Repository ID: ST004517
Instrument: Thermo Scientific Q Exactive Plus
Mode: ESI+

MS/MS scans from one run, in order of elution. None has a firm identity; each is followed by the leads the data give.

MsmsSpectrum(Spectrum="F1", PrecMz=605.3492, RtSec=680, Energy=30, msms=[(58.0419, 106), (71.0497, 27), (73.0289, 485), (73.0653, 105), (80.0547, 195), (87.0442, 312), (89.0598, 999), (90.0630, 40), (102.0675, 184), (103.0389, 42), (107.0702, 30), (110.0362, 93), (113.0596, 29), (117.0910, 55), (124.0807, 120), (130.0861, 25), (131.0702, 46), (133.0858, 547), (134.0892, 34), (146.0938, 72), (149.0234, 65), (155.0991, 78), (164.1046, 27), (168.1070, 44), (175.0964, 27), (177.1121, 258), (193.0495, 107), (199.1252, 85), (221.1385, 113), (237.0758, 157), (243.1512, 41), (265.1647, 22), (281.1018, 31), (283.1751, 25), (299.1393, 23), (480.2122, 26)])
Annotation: Fragments with one fitting formula: 117.0910 C6H13O2+, 89.0598 C4H9O2+, 87.0442 C4H7O2+, 73.0653 C4H9O+, 73.0289 C3H5O2+. No formula scored well. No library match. The spectrum may be mixed.

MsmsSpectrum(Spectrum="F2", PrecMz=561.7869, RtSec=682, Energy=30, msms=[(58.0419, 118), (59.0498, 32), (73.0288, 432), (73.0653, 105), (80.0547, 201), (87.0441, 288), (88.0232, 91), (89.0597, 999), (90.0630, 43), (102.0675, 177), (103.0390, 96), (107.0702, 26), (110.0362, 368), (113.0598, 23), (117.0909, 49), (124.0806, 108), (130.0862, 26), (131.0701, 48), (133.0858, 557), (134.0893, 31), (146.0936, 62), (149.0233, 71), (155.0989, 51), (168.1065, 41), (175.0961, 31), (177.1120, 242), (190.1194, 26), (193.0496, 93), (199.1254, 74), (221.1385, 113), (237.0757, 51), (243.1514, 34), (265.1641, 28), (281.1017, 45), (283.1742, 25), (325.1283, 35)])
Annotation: Fragments with one fitting formula: 103.0390 C4H7O3+, 89.0597 C4H9O2+, 87.0441 C4H7O2+, 73.0653 C4H9O+, 73.0288 C3H5O2+. No formula scored well. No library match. The spectrum may be mixed.

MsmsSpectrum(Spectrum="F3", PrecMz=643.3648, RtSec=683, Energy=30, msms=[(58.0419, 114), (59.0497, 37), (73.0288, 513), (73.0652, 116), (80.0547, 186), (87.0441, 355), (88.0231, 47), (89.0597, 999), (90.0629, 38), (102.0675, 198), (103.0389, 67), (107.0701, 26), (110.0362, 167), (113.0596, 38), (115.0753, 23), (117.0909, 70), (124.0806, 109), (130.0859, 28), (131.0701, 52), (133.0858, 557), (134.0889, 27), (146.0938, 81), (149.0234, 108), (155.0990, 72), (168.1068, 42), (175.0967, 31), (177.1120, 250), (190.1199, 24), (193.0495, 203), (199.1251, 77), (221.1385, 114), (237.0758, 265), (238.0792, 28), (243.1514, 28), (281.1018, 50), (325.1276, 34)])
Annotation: Fragments with one fitting formula: 131.0701 C6H11O3+, 117.0909 C6H13O2+, 103.0389 C4H7O3+, 89.0597 C4H9O2+, 87.0441 C4H7O2+, 73.0652 C4H9O+, 73.0288 C3H5O2+. No formula scored well. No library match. The spectrum may be mixed.

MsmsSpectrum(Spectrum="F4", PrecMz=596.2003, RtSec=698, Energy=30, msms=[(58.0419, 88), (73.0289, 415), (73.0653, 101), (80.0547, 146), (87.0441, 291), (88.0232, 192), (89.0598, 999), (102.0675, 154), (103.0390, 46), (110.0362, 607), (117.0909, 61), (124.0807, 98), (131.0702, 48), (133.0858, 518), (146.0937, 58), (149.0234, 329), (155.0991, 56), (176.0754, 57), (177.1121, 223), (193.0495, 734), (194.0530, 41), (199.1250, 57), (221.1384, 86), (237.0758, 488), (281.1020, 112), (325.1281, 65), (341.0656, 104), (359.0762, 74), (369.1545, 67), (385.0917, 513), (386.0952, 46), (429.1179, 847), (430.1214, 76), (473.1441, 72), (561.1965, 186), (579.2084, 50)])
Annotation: Fragments with one fitting formula: 117.0909 C6H13O2+, 89.0598 C4H9O2+, 87.0441 C4H7O2+, 73.0653 C4H9O+, 73.0289 C3H5O2+. Candidate ion formulas, none certain: C31H31N3NaO8+ (score 0.11, explains 86%). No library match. The spectrum may be mixed.

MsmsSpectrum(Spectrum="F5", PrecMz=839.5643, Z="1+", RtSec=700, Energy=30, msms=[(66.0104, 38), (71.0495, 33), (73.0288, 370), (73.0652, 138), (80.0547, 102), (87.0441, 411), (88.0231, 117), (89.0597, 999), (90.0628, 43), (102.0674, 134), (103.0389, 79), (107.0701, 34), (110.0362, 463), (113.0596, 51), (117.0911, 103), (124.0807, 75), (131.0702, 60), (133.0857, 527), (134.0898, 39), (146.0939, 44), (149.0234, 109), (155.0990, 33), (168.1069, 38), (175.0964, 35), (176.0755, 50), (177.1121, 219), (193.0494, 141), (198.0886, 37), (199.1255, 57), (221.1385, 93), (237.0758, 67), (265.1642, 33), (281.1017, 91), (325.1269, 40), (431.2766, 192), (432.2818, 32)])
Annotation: [2M+Na]+ of C24H40O5; probably cholic acid, CC(CCC(=O)O)C1CCC2C3C(O)CC4CC(O)CCC4(C)C3CC(O)C12C or a near isomer. Another ion of the same compound would help confirm this. Confidence 0.78.
Fragment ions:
- 73.0288 C3H5O2+
- 73.0652 C4H9O+
- 87.0441 C4H7O2+
- 103.0389 C4H7O3+
- 110.0362 C6H6O2+•
- 113.0596 C6H9O2+
- 117.0911 C6H13O2+
- 131.0702 C6H11O3+
- 149.0234 C8H5O3+
- 193.0494 C10H9O4+
- 237.0758 C12H13O5+
- 281.1017 C14H17O6+
- 431.2766 C24H40NaO5+

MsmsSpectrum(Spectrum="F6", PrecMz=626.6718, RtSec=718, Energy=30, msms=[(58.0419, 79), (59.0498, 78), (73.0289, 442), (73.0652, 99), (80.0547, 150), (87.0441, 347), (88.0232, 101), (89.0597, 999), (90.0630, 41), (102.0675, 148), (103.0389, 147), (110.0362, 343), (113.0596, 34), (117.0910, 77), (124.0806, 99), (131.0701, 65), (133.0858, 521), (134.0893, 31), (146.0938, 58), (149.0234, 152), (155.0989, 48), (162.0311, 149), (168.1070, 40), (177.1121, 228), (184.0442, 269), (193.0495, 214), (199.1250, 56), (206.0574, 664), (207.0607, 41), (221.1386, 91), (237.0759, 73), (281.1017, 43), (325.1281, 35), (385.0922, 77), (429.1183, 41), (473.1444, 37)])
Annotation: Fragments with one fitting formula: 131.0701 C6H11O3+, 117.0910 C6H13O2+, 103.0389 C4H7O3+, 89.0597 C4H9O2+, 87.0441 C4H7O2+, 73.0652 C4H9O+, 73.0289 C3H5O2+, 59.0498 C3H7O+. No formula scored well. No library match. The spectrum may be mixed.

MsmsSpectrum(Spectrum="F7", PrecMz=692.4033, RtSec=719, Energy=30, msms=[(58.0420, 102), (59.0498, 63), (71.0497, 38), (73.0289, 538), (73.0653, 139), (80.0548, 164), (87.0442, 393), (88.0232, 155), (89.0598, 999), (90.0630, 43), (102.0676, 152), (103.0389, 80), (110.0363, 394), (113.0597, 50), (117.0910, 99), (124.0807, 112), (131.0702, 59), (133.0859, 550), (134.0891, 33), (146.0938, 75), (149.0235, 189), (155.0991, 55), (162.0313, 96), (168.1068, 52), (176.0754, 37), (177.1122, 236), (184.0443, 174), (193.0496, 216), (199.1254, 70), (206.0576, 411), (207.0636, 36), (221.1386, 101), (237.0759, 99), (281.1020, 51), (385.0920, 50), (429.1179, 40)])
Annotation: Fragments with one fitting formula: 131.0702 C6H11O3+, 117.0910 C6H13O2+, 113.0597 C6H9O2+, 103.0389 C4H7O3+, 89.0598 C4H9O2+, 87.0442 C4H7O2+, 73.0653 C4H9O+, 73.0289 C3H5O2+, 59.0498 C3H7O+. Candidate ion formulas, none certain: C30H62NO16+ (score 0.15, explains 84%). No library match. The spectrum may be mixed.

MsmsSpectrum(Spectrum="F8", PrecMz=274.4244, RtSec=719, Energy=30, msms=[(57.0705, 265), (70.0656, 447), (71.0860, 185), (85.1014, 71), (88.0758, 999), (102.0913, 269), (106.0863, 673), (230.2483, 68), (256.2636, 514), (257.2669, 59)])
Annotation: Fragments with one fitting formula: 71.0860 C5H11+, 70.0656 C4H8N+, 57.0705 C4H9+. No formula scored well. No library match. The spectrum may be mixed.

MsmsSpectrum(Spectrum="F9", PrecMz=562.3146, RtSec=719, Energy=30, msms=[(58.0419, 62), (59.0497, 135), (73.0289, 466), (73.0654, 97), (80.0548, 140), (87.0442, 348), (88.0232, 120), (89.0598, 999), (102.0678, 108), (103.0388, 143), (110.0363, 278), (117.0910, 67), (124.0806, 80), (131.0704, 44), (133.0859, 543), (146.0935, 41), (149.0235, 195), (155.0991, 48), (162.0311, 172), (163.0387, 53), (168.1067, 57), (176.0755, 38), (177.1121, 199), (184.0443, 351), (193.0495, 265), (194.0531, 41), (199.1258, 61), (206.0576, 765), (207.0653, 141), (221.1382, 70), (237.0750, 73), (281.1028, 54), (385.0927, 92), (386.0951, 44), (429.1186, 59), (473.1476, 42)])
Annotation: Candidate ion formulas, none certain: C27H49NO9P+ (score 0.65, explains 87%). The first would be C27H48NO9P as [M+H]+. Under C27H49NO9P+: fragments: 281.1028 C14H17O6+, 237.0750 C12H13O5+, 221.1382 C10H21O5+, 207.0653 C11H11O4+, 206.0576 C7H13NO4P+, 193.0495 C10H9O4+, 177.1121 C8H17O4+, 163.0387 C9H7O3+, 162.0311 C5H9NO3P+, 149.0235 C8H5O3+, 131.0704 C6H11O3+, 117.0910 C6H13O2+, 103.0388 C4H7O3+, 89.0598 C4H9O2+, 87.0442 C4H7O2+, 73.0654 C4H9O+, 73.0289 C3H5O2+, 59.0497 C3H7O+. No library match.

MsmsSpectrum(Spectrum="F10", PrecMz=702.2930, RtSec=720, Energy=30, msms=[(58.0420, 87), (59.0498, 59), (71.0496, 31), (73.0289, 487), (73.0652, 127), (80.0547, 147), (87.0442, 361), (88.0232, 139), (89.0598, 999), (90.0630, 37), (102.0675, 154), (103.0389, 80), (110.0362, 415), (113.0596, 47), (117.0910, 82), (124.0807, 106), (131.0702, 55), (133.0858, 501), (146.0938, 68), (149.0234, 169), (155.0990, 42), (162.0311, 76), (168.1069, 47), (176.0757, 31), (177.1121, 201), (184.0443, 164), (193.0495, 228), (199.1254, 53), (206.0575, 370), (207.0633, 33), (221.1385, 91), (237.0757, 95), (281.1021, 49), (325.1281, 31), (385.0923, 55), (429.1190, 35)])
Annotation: Fragments with one fitting formula: 131.0702 C6H11O3+, 117.0910 C6H13O2+, 103.0389 C4H7O3+, 89.0598 C4H9O2+, 87.0442 C4H7O2+, 73.0652 C4H9O+, 73.0289 C3H5O2+, 59.0498 C3H7O+. No formula scored well. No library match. The spectrum may be mixed.

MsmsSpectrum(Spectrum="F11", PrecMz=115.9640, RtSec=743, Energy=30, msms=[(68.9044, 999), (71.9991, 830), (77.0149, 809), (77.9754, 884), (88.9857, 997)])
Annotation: Reads as inorganic or metal-containing ion. Confidence 0.65.

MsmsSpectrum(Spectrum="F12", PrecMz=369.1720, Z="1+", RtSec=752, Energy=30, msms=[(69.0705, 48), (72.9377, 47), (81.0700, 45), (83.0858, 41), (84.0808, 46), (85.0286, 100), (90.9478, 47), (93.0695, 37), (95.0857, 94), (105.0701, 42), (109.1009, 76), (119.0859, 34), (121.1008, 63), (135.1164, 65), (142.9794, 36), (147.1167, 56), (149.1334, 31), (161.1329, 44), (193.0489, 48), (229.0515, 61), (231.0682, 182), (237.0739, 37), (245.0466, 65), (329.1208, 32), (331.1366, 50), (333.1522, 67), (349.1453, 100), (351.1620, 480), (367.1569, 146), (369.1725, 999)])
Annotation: Likely iron adduct ion: FeC18H33O4+. Confidence 0.64.

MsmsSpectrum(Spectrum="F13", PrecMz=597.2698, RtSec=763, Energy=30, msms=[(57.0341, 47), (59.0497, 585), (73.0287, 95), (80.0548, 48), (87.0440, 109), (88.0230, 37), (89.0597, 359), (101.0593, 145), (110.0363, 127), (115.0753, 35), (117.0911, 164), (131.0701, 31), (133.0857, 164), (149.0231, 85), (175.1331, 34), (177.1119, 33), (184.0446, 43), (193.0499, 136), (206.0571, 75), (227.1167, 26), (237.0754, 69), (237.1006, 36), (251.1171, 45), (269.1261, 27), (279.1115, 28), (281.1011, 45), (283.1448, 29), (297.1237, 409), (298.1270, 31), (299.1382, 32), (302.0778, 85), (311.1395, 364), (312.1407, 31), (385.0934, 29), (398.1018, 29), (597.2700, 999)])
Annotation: Fragments with one fitting formula: 131.0701 C6H11O3+, 117.0911 C6H13O2+, 115.0753 C6H11O2+, 89.0597 C4H9O2+, 87.0440 C4H7O2+, 73.0287 C3H5O2+, 59.0497 C3H7O+, 57.0341 C3H5O+. No formula scored well. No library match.

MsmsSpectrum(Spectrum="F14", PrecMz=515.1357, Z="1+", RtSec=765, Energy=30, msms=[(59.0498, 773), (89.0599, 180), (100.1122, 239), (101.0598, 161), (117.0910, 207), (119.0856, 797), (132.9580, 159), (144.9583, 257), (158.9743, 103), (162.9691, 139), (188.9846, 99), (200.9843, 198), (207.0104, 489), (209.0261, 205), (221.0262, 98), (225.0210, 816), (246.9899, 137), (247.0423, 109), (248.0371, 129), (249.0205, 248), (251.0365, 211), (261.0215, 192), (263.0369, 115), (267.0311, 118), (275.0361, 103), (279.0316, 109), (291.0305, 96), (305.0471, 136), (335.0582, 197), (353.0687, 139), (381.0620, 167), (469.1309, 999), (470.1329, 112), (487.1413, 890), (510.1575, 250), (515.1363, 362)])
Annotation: Neutral losses: CO to 487.1413, CH2O2 to 469.1309. Fragments with one fitting formula: 119.0856 C9H11+, 117.0910 C6H13O2+, 101.0598 C5H9O2+, 100.1122 C6H14N+, 89.0599 C4H9O2+, 59.0498 C3H7O+. No formula scored well. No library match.

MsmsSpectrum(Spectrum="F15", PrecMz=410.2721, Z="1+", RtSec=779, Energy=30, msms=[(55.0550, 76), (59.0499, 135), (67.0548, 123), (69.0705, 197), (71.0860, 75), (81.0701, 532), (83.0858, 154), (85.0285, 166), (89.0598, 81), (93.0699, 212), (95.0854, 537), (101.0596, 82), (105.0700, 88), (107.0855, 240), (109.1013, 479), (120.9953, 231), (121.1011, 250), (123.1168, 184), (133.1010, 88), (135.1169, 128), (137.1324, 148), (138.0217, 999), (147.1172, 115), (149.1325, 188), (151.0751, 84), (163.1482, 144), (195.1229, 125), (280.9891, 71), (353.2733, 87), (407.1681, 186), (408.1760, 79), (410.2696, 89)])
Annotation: Ion formula probably C23H40NO3S+. Confidence 0.61.
Fragment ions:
- 55.0550 C4H7+
- 59.0499 C3H7O+
- 67.0548 C5H7+
- 69.0705 C5H9+
- 71.0860 C5H11+
- 81.0701 C6H9+
- 83.0858 C6H11+
- 85.0285 C4H5O2+
- 93.0699 C7H9+
- 95.0854 C7H11+
- 101.0596 C5H9O2+
- 105.0700 C8H9+
- 107.0855 C8H11+
- 109.1013 C8H13+
- 120.9953 C3H5O3S+
- 121.1011 C9H13+
- 123.1168 C9H15+
- 135.1169 C10H15+
- 137.1324 C10H17+
- 138.0217 C3H8NO3S+
- 147.1172 C11H15+
- 149.1325 C11H17+
- 151.0751 C9H11O2+
- 163.1482 C12H19+
- 410.2696 C23H40NO3S+ precursor
Possible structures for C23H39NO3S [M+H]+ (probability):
- CC(C)=CCCC(C)=CCCC(C)=CCCC(C)=CCNC(=O)CS(C)(=O)=O (in silico): 0.13
- other: 0.87

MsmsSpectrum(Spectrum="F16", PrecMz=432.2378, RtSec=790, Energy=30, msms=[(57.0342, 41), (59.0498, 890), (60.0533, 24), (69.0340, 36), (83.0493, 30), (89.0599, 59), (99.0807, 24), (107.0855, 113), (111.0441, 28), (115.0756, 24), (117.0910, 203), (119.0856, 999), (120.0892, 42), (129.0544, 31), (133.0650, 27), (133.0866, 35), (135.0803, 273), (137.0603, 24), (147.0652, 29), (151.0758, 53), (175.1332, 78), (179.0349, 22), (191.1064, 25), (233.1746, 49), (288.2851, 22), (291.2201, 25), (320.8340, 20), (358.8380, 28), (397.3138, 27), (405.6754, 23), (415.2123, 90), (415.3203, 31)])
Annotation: Ion formula probably C24H34NO6+. Confidence 0.55.
Fragment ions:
- 57.0342 C3H5O+
- 59.0498 C3H7O+
- 107.0855 C8H11+
- 117.0910 C6H13O2+
- 119.0856 C9H11+
- 135.0803 C9H11O+
- 151.0758 C9H11O2+
- 175.1332 C9H19O3+
- 233.1746 C12H25O4+
- 415.2123 C24H31O6+ (NH3 lost)
